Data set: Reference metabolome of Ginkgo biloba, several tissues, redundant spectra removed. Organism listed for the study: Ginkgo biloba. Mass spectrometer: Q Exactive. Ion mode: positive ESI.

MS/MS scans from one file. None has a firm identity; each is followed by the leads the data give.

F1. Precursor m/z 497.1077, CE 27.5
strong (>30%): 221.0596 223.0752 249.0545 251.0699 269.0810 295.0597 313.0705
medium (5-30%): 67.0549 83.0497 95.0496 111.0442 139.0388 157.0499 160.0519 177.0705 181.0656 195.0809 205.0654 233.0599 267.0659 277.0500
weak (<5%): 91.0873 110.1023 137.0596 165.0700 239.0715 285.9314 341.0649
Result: Tentative composition C25H21O11+.
Fragment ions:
- 67.0549 C5H7+
- 83.0497 C5H7O+
- 95.0496 C6H7O+
- 111.0442 C6H7O2+
- 139.0388 C7H7O3+
- 157.0499 C7H9O4+
- 160.0519 C10H8O2+•
- 165.0700 C13H9+
- 177.0705 C14H9+
- 181.0656 C13H9O+
- 195.0809 C14H11O+
- 205.0654 C15H9O+
- 221.0596 C15H9O2+
- 223.0752 C15H11O2+
- 233.0599 C16H9O2+
- 249.0545 C16H9O3+
- 251.0699 C16H11O3+
- 267.0659 C16H11O4+
- 269.0810 C16H13O4+
- 277.0500 C17H9O4+
- 295.0597 C17H11O5+
- 313.0705 C17H13O6+
- 341.0649 C18H13O7+

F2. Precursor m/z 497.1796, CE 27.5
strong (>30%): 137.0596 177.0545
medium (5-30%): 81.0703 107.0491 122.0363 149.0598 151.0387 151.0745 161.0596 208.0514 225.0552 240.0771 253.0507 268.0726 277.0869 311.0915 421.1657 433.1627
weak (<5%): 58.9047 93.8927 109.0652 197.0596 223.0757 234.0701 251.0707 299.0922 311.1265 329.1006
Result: C27H29O9+; most likely C27H28O9 as [M+H]+. No structure assigned.
Fragment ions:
- 81.0703 C6H9+
- 107.0491 C7H7O+
- 137.0596 C8H9O2+
- 149.0598 C9H9O2+
- 151.0387 C8H7O3+
- 161.0596 C10H9O2+
- 177.0545 C10H9O3+
- 197.0596 C13H9O2+
- 223.0757 C15H11O2+
- 225.0552 C14H9O3+
- 251.0707 C16H11O3+
- 253.0507 C15H9O4+
- 277.0869 C18H13O3+
- 299.0922 C17H15O5+
- 311.0915 C18H15O5+
- 421.1657 C25H25O6+

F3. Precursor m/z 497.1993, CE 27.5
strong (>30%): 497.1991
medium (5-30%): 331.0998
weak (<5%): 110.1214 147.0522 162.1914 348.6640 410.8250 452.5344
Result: Tentative composition C22H34NaO11+.
Fragment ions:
- 331.0998 C12H20NaO9+
- 497.1991 precursor

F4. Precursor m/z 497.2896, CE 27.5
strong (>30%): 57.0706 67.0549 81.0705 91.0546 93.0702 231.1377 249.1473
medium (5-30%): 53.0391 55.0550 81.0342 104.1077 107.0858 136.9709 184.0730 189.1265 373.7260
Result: Tentative composition C30H41O6+.
Fragment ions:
- 53.0391 C4H5+
- 55.0550 C4H7+
- 57.0706 C4H9+
- 67.0549 C5H7+
- 81.0342 C5H5O+
- 81.0705 C6H9+
- 91.0546 C7H7+
- 93.0702 C7H9+
- 107.0858 C8H11+
- 184.0730 C9H12O4+•
- 231.1377 C15H19O2+

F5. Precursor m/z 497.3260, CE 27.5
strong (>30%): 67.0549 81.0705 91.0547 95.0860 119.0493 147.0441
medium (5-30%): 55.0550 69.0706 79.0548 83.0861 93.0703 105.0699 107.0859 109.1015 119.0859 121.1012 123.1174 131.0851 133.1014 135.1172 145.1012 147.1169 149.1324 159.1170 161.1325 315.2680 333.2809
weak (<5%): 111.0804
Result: Tentative composition C31H45O5+.
Fragment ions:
- 55.0550 C4H7+
- 67.0549 C5H7+
- 69.0706 C5H9+
- 79.0548 C6H7+
- 81.0705 C6H9+
- 83.0861 C6H11+
- 91.0547 C7H7+
- 93.0703 C7H9+
- 95.0860 C7H11+
- 105.0699 C8H9+
- 107.0859 C8H11+
- 109.1015 C8H13+
- 111.0804 C7H11O+
- 119.0493 C8H7O+
- 119.0859 C9H11+
- 121.1012 C9H13+
- 123.1174 C9H15+
- 131.0851 C10H11+
- 133.1014 C10H13+
- 135.1172 C10H15+
- 145.1012 C11H13+
- 147.0441 C9H7O2+
- 147.1169 C11H15+
- 149.1324 C11H17+
- 159.1170 C12H15+
- 161.1325 C12H17+
- 315.2680 C22H35O+

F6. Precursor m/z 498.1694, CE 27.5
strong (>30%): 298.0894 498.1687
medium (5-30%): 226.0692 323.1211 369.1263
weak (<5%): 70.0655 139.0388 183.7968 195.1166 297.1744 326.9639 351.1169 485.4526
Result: Likely (anNAM)-Ae, CC(=O)NC1C2OCC(O2)C(O)C1OC(C)C(=O)NC(C)C(=O)NC(CCC(=O)O)C(=O)O or a close isomer (C19H29N3O11, [M+Na]+). Likely class: Carboxylic acids and derivatives.
Structure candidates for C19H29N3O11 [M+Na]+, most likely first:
- (anNAM)-Ae, CC(=O)NC1C2OCC(O2)C(O)C1OC(C)C(=O)NC(C)C(=O)NC(CCC(=O)O)C(=O)O (84%)
- other (16%)
Fragment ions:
- 70.0655 C4H8N+
- 139.0388 C7H7O3+
- 195.1166 C15H15+
- 226.0692 C8H13NNaO5+
- 323.1211 C13H20N2NaO6+
- 351.1169 C14H20N2NaO7+
- 369.1263 C14H22N2NaO8+
- 498.1687 precursor

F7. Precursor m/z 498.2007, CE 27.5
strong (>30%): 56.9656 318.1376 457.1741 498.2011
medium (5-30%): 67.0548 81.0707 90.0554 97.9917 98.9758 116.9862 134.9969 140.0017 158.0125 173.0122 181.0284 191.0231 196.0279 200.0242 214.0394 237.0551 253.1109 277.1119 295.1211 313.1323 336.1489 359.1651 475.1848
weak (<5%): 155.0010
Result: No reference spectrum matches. Formula: undetermined. Neutral losses: C6H10O5 to 336.1489, C6H12O6 to 318.1376, C8H13NO5 to 295.1211. Fragments with one fitting formula: 90.0554 C3H8NO2+, 67.0548 C5H7+.

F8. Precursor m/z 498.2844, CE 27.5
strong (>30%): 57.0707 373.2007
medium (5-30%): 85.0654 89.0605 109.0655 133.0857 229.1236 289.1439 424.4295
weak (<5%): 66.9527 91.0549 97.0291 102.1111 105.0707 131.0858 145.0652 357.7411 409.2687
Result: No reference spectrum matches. Formula: undetermined. Fragments with one fitting formula: 133.0857 C6H13O3+, 85.0654 C5H9O+.

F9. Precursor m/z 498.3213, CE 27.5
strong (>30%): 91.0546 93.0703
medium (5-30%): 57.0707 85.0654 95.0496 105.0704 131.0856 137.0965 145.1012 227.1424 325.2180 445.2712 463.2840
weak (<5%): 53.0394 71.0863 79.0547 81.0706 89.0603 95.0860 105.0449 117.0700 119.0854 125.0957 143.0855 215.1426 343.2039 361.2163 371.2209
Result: Tentative composition C30H44NO5+.
Fragment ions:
- 57.0707 C4H9+
- 81.0706 C6H9+
- 85.0654 C5H9O+
- 91.0546 C7H7+
- 93.0703 C7H9+
- 95.0496 C6H7O+
- 105.0704 C8H9+
- 117.0700 C9H9+
- 131.0856 C10H11+
- 137.0965 C9H13O+
- 143.0855 C11H11+
- 145.1012 C11H13+
- 227.1424 C16H19O+
- 371.2209 C23H31O4+
- 463.2840 C30H39O4+

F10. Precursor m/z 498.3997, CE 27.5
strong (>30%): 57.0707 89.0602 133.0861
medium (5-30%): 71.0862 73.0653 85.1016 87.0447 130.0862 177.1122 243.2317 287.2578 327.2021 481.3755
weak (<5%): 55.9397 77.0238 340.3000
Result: [M+NH4]+ of C25H52O8; a weak lead is CCCCCCCCCCCOCCOCCOCCOCCOCCOCCOCCO or something close to it. Likely class: Organooxygen compounds.
Structure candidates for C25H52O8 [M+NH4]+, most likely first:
- CCCCCCCCCCCOCCOCCOCCOCCOCCOCCOCCO (69%)
- other (31%)
Fragment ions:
- 57.0707 C4H9+
- 71.0862 C5H11+
- 73.0653 C4H9O+
- 85.1016 C6H13+
- 87.0447 C4H7O2+
- 89.0602 C4H9O2+
- 133.0861 C6H13O3+
- 177.1122 C8H17O4+
- 243.2317 C15H31O2+
- 327.2021 C14H31O8+
- 481.3755 C25H53O8+

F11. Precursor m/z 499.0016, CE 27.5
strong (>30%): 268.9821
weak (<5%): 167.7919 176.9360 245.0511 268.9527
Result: Reads as inorganic or metal-containing ion.

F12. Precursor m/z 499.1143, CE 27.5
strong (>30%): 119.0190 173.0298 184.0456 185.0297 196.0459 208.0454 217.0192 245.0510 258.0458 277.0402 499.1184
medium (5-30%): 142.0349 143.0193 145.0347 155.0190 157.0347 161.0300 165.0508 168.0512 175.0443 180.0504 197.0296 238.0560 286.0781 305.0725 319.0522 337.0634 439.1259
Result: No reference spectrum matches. Candidate ion formulas, none certain: C22H24N2NaO8S+ 0.26. Neutral losses: C6H12O6 to 319.0522.

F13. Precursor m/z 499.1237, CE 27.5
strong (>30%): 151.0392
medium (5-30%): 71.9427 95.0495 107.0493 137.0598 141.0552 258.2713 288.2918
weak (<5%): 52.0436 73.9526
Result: Tentative composition C25H23O11+.
Fragment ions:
- 95.0495 C6H7O+
- 107.0493 C7H7O+
- 137.0598 C8H9O2+
- 141.0552 C7H9O3+
- 151.0392 C8H7O3+

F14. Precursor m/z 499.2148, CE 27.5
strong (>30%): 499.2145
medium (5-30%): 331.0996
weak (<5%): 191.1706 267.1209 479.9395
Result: Tentative composition C22H36NaO11+.
Structure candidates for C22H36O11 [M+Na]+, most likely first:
- CC(C)=CCCC(C)=CC(=O)OC1OC(COC2OC(C)C(O)C(O)C2O)C(O)C(O)C1O (27%)
- other (73%)
Fragment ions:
- 267.1209 C12H20NaO5+
- 331.0996 C12H20NaO9+
- 499.2145 precursor

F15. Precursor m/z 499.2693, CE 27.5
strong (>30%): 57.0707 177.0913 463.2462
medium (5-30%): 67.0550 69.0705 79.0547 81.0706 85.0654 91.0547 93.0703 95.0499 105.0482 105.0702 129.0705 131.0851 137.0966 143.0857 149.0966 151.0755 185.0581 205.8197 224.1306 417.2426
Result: Tentative composition C29H39O7+.
Fragment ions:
- 57.0707 C4H9+
- 67.0550 C5H7+
- 69.0705 C5H9+
- 79.0547 C6H7+
- 81.0706 C6H9+
- 85.0654 C5H9O+
- 91.0547 C7H7+
- 93.0703 C7H9+
- 95.0499 C6H7O+
- 105.0702 C8H9+
- 129.0705 C10H9+
- 131.0851 C10H11+
- 137.0966 C9H13O+
- 143.0857 C11H11+
- 149.0966 C10H13O+
- 151.0755 C9H11O2+
- 177.0913 C11H13O2+
- 417.2426 C28H33O3+

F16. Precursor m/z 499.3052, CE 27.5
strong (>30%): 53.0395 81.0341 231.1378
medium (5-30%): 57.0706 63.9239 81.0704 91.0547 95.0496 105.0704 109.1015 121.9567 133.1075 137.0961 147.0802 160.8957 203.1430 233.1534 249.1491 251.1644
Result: Tentative composition C30H43O6+.
Fragment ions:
- 53.0395 C4H5+
- 57.0706 C4H9+
- 81.0341 C5H5O+
- 81.0704 C6H9+
- 91.0547 C7H7+
- 95.0496 C6H7O+
- 105.0704 C8H9+
- 109.1015 C8H13+
- 137.0961 C9H13O+
- 147.0802 C10H11O+
- 203.1430 C14H19O+
- 231.1378 C15H19O2+
- 233.1534 C15H21O2+
- 249.1491 C15H21O3+
- 251.1644 C15H23O3+

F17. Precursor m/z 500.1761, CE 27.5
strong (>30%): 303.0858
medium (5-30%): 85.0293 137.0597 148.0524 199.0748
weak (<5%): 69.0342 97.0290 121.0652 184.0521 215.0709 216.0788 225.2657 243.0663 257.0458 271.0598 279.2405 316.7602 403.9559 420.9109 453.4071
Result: C22H30NO12+; most likely C22H26O12 as [M+NH4]+. No structure assigned.
Fragment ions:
- 85.0293 C4H5O2+
- 137.0597 C8H9O2+
- 199.0748 C13H11O2+
- 303.0858 C16H15O6+

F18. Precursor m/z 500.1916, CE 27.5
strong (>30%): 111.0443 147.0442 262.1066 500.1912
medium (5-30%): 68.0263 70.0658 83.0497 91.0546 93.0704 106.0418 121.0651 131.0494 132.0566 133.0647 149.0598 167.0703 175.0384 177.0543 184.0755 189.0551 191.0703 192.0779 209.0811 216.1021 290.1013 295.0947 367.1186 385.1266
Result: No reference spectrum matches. Formula: undetermined. Fragments with one fitting formula: 121.0651 C8H9O+, 111.0443 C6H7O2+, 93.0704 C7H9+, 91.0546 C7H7+, 83.0497 C5H7O+.

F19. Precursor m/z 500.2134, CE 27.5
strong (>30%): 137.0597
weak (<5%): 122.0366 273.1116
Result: [M+NH4]+ of C23H30O11; a weak lead is COc1cc(C(CO)C(O)c2ccc(OC3OC(CO)C(O)C(O)C3O)c(OC)c2)ccc1O or something close to it.
Structure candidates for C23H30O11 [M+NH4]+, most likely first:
- Hovetrichoside A, COc1cc(C(CO)C(OC2OC(CO)C(O)C(O)C2O)c2ccc(O)c(OC)c2)ccc1O (12%)
- COc1cc(C(CO)C(O)c2ccc(OC3OC(CO)C(O)C(O)C3O)c(OC)c2)ccc1O (11%)
- other (77%)
Fragment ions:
- 137.0597 C8H9O2+
